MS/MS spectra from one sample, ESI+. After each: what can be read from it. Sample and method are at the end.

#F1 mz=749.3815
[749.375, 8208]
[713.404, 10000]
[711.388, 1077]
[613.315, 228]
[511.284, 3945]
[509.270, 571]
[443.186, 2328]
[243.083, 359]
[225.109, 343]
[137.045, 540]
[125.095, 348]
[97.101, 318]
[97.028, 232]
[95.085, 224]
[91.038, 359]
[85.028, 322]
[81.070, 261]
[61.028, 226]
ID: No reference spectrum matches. No formula scored well. Losses from the precursor: HCl to 713.404. Small ions: 137.045 C5H5N4O+. Eluted at 602 s.

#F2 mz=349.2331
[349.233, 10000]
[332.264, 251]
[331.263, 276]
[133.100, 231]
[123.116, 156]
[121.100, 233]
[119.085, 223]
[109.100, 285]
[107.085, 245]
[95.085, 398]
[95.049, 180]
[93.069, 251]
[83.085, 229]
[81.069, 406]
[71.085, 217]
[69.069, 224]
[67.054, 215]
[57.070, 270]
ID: Ion C19H34NaO4+, likely [M+Na]+ of C19H34O4; structure open. (p = 0.71). Eluted at 609 s.
Fragment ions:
  57.070 = C4H9+
  67.054 = C5H7+
  69.069 = C5H9+
  71.085 = C5H11+
  81.069 = C6H9+
  83.085 = C6H11+
  93.069 = C7H9+
  95.049 = C6H7O+
  95.085 = C7H11+
  107.085 = C8H11+
  109.100 = C8H13+
  119.085 = C9H11+
  121.100 = C9H13+
  123.116 = C9H15+
  133.100 = C10H13+
  349.233 = precursor

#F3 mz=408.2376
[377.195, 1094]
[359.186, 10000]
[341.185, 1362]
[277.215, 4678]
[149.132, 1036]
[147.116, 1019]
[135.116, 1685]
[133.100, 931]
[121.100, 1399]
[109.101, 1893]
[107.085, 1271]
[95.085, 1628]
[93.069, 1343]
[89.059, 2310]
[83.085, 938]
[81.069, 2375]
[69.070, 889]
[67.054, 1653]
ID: Ion C19H38NO6S+, likely [M+NH4]+ of C19H34O6S; structure open. (p = 0.76). Eluted at 597 s.
Fragment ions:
  67.054 = C5H7+
  69.070 = C5H9+
  81.069 = C6H9+
  83.085 = C6H11+
  89.059 = C4H9O2+
  93.069 = C7H9+
  95.085 = C7H11+
  107.085 = C8H11+
  109.101 = C8H13+
  121.100 = C9H13+
  133.100 = C10H13+
  135.116 = C10H15+
  147.116 = C11H15+
  149.132 = C11H17+
  277.215 = C18H29O2+
  359.186 = C18H31O5S+ (loss of CH7NO)

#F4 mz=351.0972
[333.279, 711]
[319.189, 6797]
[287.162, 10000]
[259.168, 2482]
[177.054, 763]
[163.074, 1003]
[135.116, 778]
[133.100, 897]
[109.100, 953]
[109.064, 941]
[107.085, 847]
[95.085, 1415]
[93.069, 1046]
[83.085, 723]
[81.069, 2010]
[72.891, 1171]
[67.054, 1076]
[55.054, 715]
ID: Ion C19H20KO4+, likely [M+K]+ of C19H20O4; structure open. Some main peaks are unassigned, so the spectrum may be mixed. Eluted at 606 s.

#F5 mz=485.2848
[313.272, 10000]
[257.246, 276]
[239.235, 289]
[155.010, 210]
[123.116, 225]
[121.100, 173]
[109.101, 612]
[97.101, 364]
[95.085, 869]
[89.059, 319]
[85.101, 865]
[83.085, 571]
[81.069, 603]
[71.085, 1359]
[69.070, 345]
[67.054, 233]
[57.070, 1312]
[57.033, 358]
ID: A weak lead: LPG 16:0, C22H45O9P, [M+H]+. (p = 0.68). Eluted at 595 s.
Fragment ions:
  57.070 = C4H9+
  71.085 = C5H11+
  81.069 = C6H9+
  83.085 = C6H11+
  85.101 = C6H13+
  95.085 = C7H11+
  109.101 = C8H13+
  313.272 = C19H37O3+

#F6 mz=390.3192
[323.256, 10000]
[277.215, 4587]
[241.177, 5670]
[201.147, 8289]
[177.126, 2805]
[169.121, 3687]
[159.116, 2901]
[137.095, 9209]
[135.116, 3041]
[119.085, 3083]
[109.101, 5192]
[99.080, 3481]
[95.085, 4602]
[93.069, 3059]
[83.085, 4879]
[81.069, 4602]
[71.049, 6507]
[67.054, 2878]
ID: Ion C21H44NO5+, likely [M+NH4]+ of C21H40O5; structure open. This scan alone may not settle the call. (p = 0.87). Eluted at 609 s.
Fragment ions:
  67.054 = C5H7+
  71.049 = C4H7O+
  81.069 = C6H9+
  83.085 = C6H11+
  93.069 = C7H9+
  95.085 = C7H11+
  99.080 = C6H11O+
  109.101 = C8H13+
  119.085 = C9H11+
  135.116 = C10H15+
  137.095 = C9H13O+
  159.116 = C12H15+
  169.121 = C10H17O2+
  177.126 = C12H17O+
  201.147 = C11H21O3+
  277.215 = C18H29O2+
  323.256 = C20H35O3+ (loss of CH9NO2)

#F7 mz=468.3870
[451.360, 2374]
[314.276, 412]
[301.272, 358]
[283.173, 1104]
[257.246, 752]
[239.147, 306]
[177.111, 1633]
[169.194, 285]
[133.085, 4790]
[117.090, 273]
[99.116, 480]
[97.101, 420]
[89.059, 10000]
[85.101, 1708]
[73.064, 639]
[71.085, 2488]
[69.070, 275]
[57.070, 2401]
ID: [M+NH4]+ of C24H50O7; a weak lead is Hexaethylene glycol monododecyl ether, CCCCCCCCCCCCOCCOCCOCCOCCOCCOCCO or something close to it. Likely class: Organooxygen compounds. (p = 0.57). Eluted at 600 s.
Fragment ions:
  57.070 = C4H9+
  71.085 = C5H11+
  73.064 = C4H9O+
  85.101 = C6H13+
  97.101 = C7H13+
  99.116 = C7H15+
  257.246 = C16H33O2+
  283.173 = C12H27O7+
  451.360 = C24H51O7+ (loss of NH3)
Ranked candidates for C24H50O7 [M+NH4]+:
  57% Hexaethylene glycol monododecyl ether, CCCCCCCCCCCCOCCOCCOCCOCCOCCOCCO
  43% none of these

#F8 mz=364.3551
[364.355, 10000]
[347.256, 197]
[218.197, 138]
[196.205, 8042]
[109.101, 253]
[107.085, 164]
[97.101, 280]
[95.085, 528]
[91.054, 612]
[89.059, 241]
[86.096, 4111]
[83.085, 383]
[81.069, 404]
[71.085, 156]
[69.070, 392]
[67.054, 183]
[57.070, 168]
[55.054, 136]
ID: Tentative composition C24H46NO+. (p = 0.84). Eluted at 600 s.
Fragment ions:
  69.070 = C5H9+
  81.069 = C6H9+
  83.085 = C6H11+
  86.096 = C5H12N+
  91.054 = C7H7+
  95.085 = C7H11+
  196.205 = C13H26N+
  364.355 = precursor

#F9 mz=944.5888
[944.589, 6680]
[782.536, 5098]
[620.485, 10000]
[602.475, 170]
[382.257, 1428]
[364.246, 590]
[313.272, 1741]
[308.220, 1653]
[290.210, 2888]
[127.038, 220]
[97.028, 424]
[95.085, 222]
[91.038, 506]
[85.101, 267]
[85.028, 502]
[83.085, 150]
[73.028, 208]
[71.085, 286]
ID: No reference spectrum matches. No formula scored well. Losses from the precursor: C6H10O5 to 782.536, C12H20O10 to 620.485. Small ions: 91.038 C3H7O3+, 85.028 C4H5O2+. Eluted at 602 s.

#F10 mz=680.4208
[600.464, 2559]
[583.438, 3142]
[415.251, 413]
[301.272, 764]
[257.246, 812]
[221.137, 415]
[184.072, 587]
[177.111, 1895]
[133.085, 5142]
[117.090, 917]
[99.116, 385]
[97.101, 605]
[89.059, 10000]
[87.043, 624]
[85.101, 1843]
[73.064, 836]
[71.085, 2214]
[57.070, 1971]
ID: [M+NH4]+ of C30H62O13S; a weak lead is CCCCCCCCCCCCOCCOCCOCCOCCOCCOCCOCCOCCOCCOS(=O)(=O)O or something close to it. Likely class: Organic sulfuric acids and derivatives. (p = 0.56). Eluted at 604 s.
Fragment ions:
  57.070 = C4H9+
  71.085 = C5H11+
  73.064 = C4H9O+
  85.101 = C6H13+
  87.043 = C4H7O2+
  89.059 = C4H9O2+
  97.101 = C7H13+
  117.090 = C6H13O2+
  133.085 = C6H13O3+
  177.111 = C8H17O4+
  221.137 = C10H21O5+
  257.246 = C16H33O2+
  301.272 = C18H37O3+
  415.251 = C18H39O10+
  583.438 = C30H63O10+ (loss of H3NO3S)
Ranked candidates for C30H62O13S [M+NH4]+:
  56% CCCCCCCCCCCCOCCOCCOCCOCCOCCOCCOCCOCCOCCOS(=O)(=O)O
  44% none of these

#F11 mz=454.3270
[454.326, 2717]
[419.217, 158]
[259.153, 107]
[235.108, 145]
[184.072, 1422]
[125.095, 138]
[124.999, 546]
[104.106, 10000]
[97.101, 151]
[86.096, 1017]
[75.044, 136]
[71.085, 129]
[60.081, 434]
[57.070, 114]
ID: Probably LPC O-14:0, C22H48NO6P, as [M+H]+. (p = 0.81). Eluted at 593 s.
Fragment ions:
  60.081 = C3H10N+
  86.096 = C5H12N+
  104.106 = C5H14NO+
  124.999 = C2H6O4P+
  184.072 = C5H15NO4P+
  454.326 = precursor

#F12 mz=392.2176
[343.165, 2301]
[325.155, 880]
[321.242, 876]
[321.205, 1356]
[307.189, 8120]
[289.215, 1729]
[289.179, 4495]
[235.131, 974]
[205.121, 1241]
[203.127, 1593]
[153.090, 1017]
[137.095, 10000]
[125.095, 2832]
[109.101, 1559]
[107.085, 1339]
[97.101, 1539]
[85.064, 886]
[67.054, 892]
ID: Tentative composition C19H35ClNO5+. (p = 0.61). Eluted at 607 s.
Fragment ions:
  67.054 = C5H7+
  85.064 = C5H9O+
  97.101 = C7H13+
  107.085 = C8H11+
  109.101 = C8H13+
  125.095 = C8H13O+
  137.095 = C9H13O+
  153.090 = C9H13O2+
  203.127 = C10H19O4+
  205.121 = C13H17O2+
  289.215 = C19H29O2+
  325.155 = C18H26ClO3+ (loss of CH9NO2)
  343.165 = C18H28ClO4+ (loss of CH7NO)

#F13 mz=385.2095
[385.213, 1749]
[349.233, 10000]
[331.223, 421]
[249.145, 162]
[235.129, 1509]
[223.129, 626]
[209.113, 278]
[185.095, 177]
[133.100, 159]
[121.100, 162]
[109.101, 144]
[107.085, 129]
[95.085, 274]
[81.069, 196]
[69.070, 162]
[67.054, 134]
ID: Ion C19H35ClNaO4+, likely [M+Na]+ of C19H35ClO4; structure open. Likely class: Fatty Acyls. (p = 0.85). Eluted at 611 s.
Fragment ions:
  223.129 = C11H20NaO3+
  235.129 = C12H20NaO3+
  349.233 = C19H34NaO4+ (loss of HCl)
  385.213 = precursor

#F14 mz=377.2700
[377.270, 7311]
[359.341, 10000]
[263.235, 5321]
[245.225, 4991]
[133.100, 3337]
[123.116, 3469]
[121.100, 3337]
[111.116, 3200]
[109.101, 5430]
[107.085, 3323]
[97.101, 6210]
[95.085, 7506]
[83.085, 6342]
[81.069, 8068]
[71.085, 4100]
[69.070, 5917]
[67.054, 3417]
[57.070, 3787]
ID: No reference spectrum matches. No formula scored well. Small ions: 133.100 C10H13+, 123.116 C9H15+, 121.100 C9H13+, 111.116 C8H15+, 109.101 C8H13+, 107.085 C8H11+, 97.101 C7H13+, 95.085 C7H11+, 83.085 C6H11+, 81.069 C6H9+, 71.085 C5H11+, 69.070 C5H9+, 67.054 C5H7+, 57.070 C4H9+. Eluted at 596 s.

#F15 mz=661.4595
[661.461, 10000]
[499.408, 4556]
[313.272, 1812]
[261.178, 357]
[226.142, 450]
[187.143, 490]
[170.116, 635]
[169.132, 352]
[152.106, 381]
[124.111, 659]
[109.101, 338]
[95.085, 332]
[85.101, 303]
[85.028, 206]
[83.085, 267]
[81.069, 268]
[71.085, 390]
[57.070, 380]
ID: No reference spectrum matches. Formula candidates: C34H65N2O10+ (score 0.25, explains 96%). Losses from the precursor: C6H10O5 to 499.408. Small ions: 170.116 C9H16NO2+, 169.132 C9H17N2O+, 152.106 C9H14NO+, 124.111 C8H14N+, 109.101 C8H13+, 95.085 C7H11+, 85.101 C6H13+, 83.085 C6H11+, 81.069 C6H9+, 71.085 C5H11+, 57.070 C4H9+. Eluted at 597 s.

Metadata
Listed for the study as a whole: environmental samples, Synechococcus
MS platform: Q Exactive Plus
Preparation in this study: Solid-phase extraction (PPL) of marine DOM; reversed-phase LC-MS/MS, positive mode, Q Exactive Plus.
Material: algal extract
Method: positive mode MS2, Q Exactive Plus
Title: DOM Inter-Laboratory-LCMS-2021-Lab030
MassIVE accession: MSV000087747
